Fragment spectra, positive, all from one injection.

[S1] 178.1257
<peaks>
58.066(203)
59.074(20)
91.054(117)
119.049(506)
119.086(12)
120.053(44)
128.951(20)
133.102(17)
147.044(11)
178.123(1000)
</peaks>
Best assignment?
By mass alone: 58.066 C3H8N+. Retention 1.8 min.

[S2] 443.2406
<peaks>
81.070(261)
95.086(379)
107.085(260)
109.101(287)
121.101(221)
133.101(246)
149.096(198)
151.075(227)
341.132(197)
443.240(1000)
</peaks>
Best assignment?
By mass alone: 109.101 C8H13+, 107.085 C8H11+, 95.086 C7H11+, 81.070 C6H9+. Retention 4.4 min.

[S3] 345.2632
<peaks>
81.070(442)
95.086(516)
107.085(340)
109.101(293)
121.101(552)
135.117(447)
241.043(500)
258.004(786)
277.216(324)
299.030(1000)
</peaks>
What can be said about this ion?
Likely formula C19H36O5 ([M+H]+, ion C19H37O5+). Class: Fatty Acyls. Retention 4.3 min.
Assigned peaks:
81.070 = C6H9+
95.086 = C7H11+
107.085 = C8H11+
109.101 = C8H13+
135.117 = C10H15+
277.216 = C18H29O2+

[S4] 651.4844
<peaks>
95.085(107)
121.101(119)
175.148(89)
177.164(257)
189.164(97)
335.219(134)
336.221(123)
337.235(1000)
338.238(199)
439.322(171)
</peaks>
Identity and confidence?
By mass alone: 95.085 C7H11+. Retention 4.7 min.

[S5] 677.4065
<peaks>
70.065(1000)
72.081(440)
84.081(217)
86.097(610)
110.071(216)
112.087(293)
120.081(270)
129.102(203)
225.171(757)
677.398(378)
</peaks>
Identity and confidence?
By mass alone: 120.081 C8H10N+, 86.097 C5H12N+, 84.081 C5H10N+, 72.081 C4H10N+, 70.065 C4H8N+. Retention 2.6 min.

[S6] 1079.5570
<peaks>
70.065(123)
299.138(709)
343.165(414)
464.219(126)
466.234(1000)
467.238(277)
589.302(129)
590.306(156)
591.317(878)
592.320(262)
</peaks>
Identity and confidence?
By mass alone: 70.065 C4H8N+. Retention 3.7 min.

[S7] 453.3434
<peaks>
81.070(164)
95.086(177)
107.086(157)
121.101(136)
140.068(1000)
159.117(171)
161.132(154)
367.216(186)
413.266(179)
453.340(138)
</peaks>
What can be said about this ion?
Ion formula probably C24H45N4O4+. This spectrum alone may not be enough to confirm it. Retention 4.8 min.
Assigned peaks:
81.070 = C6H9+
95.086 = C7H11+
107.086 = C8H11+
140.068 = C5H8N4O+•
159.117 = C12H15+
161.132 = C12H17+
453.340 = C24H45N4O4+ (precursor)
Chance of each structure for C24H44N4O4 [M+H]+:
O=C1CCCCCNC(=O)CCCCCNC(=O)CCCCCNC(=O)CCCCCN1 (28%)
CC1CCCC(=O)NCCCCCC(=O)NCCCCCC(=O)NCCCCCC(=O)N1 (in silico) (3%)
none of these (69%)

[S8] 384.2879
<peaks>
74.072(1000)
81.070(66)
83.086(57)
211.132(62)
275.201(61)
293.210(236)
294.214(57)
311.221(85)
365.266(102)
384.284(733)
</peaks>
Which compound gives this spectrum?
Ion formula probably C20H38N3O4+. Retention 3.6 min.
Assigned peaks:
81.070 = C6H9+
83.086 = C6H11+
211.132 = C12H19O3+
275.201 = C18H27O2+
293.210 = C18H29O3+
311.221 = C18H31O4+
365.266 = C20H35N3O3+•
384.284 = C20H38N3O4+ (precursor)

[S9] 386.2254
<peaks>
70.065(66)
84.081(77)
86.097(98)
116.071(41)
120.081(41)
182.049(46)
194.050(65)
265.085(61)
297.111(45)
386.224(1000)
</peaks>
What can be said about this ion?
By mass alone: 120.081 C8H10N+, 116.071 C5H10NO2+, 86.097 C5H12N+, 84.081 C5H10N+, 70.065 C4H8N+. Retention 2.5 min.

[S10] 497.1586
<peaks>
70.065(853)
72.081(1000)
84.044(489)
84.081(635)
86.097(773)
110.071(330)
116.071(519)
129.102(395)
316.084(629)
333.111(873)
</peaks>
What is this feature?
By mass alone: 116.071 C5H10NO2+, 86.097 C5H12N+, 84.081 C5H10N+, 84.044 C4H6NO+, 72.081 C4H10N+, 70.065 C4H8N+. Retention 1.8 min.

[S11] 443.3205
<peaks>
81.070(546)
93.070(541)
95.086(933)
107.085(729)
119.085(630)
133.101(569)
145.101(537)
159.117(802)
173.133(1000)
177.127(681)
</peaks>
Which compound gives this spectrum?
By mass alone: 173.133 C13H17+, 159.117 C12H15+, 145.101 C11H13+, 119.085 C9H11+, 107.085 C8H11+, 95.086 C7H11+, 93.070 C7H9+, 81.070 C6H9+. Retention 3.5 min.

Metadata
Species: Mus musculus
Acquired on: Q Exactive
Preparation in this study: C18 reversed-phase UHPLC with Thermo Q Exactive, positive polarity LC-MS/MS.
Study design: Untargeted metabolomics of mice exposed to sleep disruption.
This injection: strain: C57BL/6N; treatment: sleep disruption (group not specified); method: C18 reversed-phase UHPLC, positive mode, Q Exactive
Data set: ONR MouseStudy
Keywords: Sleep disruption
